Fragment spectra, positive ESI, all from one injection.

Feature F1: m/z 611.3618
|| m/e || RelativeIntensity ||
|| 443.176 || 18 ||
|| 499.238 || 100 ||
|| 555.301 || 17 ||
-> Assigned ions: 555.301 C36H44O3P+, 499.238 C32H36O3P+, 443.176 C28H28O3P+. Ion formula probably C40H52O3P+. Estimated probability 0.66. tR 15.6 min.
Ranked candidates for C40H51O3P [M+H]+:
  CC(C)(C)c1ccc(OP(Oc2ccc(-c3ccccc3)cc2)Oc2ccc(C(C)(C)C)cc2C(C)(C)C)c(C(C)(C)C)c1 (in silico), p=10%
  not listed, p=90%

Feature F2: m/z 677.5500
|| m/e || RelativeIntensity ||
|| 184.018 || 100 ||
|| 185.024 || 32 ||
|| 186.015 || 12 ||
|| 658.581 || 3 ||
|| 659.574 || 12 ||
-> Reads as inorganic or metal-containing ion. A better scan would help confirm this. Estimated probability 0.69. tR 15.7 min.

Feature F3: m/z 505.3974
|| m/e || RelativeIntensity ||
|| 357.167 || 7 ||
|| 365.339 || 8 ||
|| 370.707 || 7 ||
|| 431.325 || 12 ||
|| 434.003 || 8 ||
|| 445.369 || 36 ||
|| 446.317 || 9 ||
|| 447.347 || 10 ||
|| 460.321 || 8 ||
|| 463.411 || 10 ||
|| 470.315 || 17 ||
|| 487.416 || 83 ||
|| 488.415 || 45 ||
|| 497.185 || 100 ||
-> Ion formula probably C30H53N2O4+. A better scan would help confirm this. Some main peaks are unassigned, so the spectrum may be mixed. tR 15.7 min.

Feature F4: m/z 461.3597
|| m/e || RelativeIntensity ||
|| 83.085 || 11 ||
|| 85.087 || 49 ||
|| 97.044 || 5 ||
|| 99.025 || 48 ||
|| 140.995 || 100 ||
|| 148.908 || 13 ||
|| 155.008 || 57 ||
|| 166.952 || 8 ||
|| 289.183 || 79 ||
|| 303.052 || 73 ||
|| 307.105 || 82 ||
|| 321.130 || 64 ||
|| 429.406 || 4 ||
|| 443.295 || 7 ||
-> Ion formula probably C29H49O4+. A better scan would help confirm this. Some main peaks are unassigned, so the spectrum may be mixed. tR 15.7 min.

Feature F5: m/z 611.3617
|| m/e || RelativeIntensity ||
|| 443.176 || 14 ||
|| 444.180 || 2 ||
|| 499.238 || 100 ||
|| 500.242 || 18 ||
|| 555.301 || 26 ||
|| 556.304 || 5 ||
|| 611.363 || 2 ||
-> Ion formula probably C40H52O3P+. Likely class: Benzene and substituted derivatives. Estimated probability 0.66. tR 16.2 min.
Ranked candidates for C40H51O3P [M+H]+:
  CC(C)(C)c1ccc(OP(Oc2ccc(-c3ccccc3)cc2)Oc2ccc(C(C)(C)C)cc2C(C)(C)C)c(C(C)(C)C)c1 (in silico), p=10%
  not listed, p=90%

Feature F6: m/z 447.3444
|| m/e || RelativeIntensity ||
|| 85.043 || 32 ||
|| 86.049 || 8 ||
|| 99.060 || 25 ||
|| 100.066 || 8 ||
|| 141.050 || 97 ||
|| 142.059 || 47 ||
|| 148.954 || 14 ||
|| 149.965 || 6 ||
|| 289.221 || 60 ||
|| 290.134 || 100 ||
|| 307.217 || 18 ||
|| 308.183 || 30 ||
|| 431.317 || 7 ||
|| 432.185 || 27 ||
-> Ion formula probably C28H47O4+. A better scan would help confirm this. Some main peaks are unassigned, so the spectrum may be mixed. tR 16.2 min.

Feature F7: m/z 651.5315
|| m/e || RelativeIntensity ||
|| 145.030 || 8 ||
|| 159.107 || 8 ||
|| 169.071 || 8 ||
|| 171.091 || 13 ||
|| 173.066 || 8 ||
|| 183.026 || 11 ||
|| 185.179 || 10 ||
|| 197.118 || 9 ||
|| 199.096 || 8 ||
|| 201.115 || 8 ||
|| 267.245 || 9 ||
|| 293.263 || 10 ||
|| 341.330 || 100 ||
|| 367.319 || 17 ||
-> The ion is C43H71O4+. A better scan would help confirm this. Some main peaks are unassigned, so the spectrum may be mixed. tR 16.3 min.

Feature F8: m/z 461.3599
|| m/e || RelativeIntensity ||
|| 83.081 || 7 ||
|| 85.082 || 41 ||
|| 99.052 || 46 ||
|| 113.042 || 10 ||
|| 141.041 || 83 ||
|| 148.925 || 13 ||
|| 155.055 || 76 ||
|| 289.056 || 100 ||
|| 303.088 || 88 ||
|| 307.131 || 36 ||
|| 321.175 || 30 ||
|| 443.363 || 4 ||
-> The ion is C29H49O4+. A better scan would help confirm this. Some main peaks are unassigned, so the spectrum may be mixed. tR 16.4 min.

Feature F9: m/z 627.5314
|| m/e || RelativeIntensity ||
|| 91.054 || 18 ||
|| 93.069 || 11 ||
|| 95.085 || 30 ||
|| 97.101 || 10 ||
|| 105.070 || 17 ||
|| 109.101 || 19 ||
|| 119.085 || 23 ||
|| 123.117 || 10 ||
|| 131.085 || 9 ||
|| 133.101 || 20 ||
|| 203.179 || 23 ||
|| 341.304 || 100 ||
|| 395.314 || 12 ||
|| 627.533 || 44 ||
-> Assigned ions: 341.304 C21H41O3+, 119.085 C9H11+, 95.085 C7H11+. Ion formula probably C41H71O4+. tR 16.7 min.

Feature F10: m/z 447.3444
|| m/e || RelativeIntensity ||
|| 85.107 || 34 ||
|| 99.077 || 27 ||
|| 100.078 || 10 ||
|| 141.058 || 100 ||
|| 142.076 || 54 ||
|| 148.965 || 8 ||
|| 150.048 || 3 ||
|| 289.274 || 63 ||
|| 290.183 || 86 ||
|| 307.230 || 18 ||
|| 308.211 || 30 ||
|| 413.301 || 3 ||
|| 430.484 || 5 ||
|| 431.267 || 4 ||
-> Ion formula probably C28H47O4+. Some main peaks are unassigned, so the spectrum may be mixed. tR 16.7 min.

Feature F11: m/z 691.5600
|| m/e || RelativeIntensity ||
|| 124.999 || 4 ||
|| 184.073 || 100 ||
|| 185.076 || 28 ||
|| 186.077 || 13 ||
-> Reads as inorganic or metal-containing ion. A better scan would help confirm this. Estimated probability 0.78. tR 16.8 min.

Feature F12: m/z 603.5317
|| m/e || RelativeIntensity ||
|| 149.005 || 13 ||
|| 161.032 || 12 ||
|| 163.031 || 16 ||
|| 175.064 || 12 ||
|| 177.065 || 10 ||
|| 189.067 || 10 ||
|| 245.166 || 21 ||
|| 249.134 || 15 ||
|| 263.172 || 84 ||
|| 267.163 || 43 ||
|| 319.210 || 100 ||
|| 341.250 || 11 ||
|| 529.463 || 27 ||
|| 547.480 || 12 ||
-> The ion is C39H71O4+. A better scan would help confirm this. tR 16.9 min.

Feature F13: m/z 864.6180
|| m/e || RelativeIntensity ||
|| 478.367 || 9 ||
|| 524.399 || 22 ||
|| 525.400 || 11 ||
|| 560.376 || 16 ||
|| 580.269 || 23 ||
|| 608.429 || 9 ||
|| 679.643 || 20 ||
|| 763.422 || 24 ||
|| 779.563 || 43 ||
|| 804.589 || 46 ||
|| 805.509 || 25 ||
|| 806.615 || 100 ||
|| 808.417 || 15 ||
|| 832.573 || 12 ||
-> Ion formula probably C46H90NO11S+. A better scan would help confirm this. tR 17.1 min.

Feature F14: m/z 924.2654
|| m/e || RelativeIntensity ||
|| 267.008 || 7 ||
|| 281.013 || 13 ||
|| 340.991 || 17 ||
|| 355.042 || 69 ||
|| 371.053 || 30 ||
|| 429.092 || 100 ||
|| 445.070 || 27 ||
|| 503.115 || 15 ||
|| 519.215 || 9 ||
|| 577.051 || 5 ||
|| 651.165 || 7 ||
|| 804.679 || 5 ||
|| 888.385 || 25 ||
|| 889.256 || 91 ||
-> Reads as siloxane background ion. A better scan would help confirm this. Estimated probability 0.93. tR 17.3 min.

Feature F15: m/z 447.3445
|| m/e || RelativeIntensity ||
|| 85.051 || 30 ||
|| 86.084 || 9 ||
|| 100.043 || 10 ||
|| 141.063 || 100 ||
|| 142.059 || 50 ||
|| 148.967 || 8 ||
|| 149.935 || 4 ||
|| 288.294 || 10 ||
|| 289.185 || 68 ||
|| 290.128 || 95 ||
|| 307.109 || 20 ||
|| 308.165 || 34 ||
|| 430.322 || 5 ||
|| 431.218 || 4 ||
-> Ion formula probably C28H47O4+. A better scan would help confirm this. Some main peaks are unassigned, so the spectrum may be mixed. tR 17.4 min.

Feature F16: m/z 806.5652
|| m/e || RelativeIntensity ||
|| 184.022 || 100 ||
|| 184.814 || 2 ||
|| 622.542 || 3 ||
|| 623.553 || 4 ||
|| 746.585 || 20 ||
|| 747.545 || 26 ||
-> Ion formula probably C46H81NO8P+. A better scan would help confirm this. tR 17.5 min.

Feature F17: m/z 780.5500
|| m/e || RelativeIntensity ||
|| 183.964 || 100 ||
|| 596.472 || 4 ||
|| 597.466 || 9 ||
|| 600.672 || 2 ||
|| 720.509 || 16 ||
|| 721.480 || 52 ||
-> Probably PC 36:5, C44H78NO8P, as [M+H]+. A better scan would help confirm this. Estimated probability 0.73. tR 17.5 min.

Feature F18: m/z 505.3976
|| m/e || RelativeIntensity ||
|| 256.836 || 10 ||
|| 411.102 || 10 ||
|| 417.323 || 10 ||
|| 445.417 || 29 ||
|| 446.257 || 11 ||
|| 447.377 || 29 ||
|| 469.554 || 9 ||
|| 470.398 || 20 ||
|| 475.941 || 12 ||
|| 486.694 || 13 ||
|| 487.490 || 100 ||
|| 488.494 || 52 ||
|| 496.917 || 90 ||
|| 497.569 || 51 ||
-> Ion formula probably C30H53N2O4+. A better scan would help confirm this. Some main peaks are unassigned, so the spectrum may be mixed. tR 17.5 min.

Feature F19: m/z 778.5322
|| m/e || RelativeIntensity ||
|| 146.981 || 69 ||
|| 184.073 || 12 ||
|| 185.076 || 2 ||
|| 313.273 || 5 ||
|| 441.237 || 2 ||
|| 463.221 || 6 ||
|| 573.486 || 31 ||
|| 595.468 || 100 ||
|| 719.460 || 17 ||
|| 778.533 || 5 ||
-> Ion formula probably C42H78NNaO8P+. Likely class: Glycerophospholipids. Estimated probability 0.51. tR 17.7 min.

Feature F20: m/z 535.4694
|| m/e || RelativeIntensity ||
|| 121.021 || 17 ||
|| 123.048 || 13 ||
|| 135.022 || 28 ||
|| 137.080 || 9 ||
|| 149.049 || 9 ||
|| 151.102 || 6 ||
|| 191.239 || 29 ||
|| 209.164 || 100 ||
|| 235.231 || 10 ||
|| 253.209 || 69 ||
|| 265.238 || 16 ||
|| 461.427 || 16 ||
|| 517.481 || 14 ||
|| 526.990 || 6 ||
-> The ion is C34H63O4+. A better scan would help confirm this. tR 17.8 min.

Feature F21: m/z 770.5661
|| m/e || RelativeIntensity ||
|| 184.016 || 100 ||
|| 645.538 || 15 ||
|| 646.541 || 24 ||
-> Ion formula probably C43H81NO8P+. A better scan would help confirm this. tR 17.9 min.

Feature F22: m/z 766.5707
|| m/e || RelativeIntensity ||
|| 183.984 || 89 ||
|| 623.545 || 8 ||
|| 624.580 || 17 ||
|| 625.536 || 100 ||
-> Ion formula probably C44H81NO7P+. tR 18.4 min.

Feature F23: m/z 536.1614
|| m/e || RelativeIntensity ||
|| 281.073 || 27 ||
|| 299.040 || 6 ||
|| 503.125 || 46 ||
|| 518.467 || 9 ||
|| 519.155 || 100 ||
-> Reads as siloxane background ion. A better scan would help confirm this. Estimated probability 0.93. tR 18.4 min.

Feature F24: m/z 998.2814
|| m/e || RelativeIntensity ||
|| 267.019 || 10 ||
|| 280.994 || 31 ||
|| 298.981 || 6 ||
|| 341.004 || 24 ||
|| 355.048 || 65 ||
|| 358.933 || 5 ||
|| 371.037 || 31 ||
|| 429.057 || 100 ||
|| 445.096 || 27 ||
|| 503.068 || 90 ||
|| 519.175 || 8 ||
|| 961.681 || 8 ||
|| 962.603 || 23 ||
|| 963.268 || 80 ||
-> Reads as siloxane background ion. A better scan would help confirm this. Estimated probability 0.93. tR 18.8 min.

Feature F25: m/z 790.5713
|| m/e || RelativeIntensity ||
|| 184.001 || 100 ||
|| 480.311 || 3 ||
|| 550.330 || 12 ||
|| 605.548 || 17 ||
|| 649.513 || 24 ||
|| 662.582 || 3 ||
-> Ion formula probably C46H81NO7P+. A better scan would help confirm this. Estimated probability 0.70. tR 18.9 min.

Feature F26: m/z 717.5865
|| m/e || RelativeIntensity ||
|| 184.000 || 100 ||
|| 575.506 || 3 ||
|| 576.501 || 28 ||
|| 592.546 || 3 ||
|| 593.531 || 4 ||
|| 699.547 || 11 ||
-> Tentatively the lipid PE-Cer 38:1;O2 (C40H81N2O6P, [M+H]+). A better scan would help confirm this. Estimated probability 0.67. tR 19.1 min.

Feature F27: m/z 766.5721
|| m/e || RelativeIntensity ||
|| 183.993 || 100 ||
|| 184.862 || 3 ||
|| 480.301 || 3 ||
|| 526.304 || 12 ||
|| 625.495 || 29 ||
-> Ion formula probably C44H81NO7P+. A better scan would help confirm this. tR 19.3 min.

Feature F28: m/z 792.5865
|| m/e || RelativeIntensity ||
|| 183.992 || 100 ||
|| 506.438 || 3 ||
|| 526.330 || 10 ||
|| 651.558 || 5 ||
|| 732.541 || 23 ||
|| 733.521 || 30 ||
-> Ion formula probably C46H83NO7P+. A better scan would help confirm this. Estimated probability 0.73. tR 19.6 min.

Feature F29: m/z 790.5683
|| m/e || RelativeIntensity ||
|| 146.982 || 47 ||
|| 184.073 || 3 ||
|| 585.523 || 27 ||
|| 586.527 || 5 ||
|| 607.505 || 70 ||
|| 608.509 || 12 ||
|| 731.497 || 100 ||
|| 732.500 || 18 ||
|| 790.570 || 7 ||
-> Likely formula C44H82NO7P ([M+Na]+, ion C44H82NNaO7P+). Likely class: Glycerophospholipids. Estimated probability 0.74. tR 19.7 min.

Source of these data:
Species: Homo sapiens
Instrument: LTQ Velos ETD
Clinical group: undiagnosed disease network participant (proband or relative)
Material: blood plasma
Method: LC-MS/MS lipidomics, positive mode
Dataset: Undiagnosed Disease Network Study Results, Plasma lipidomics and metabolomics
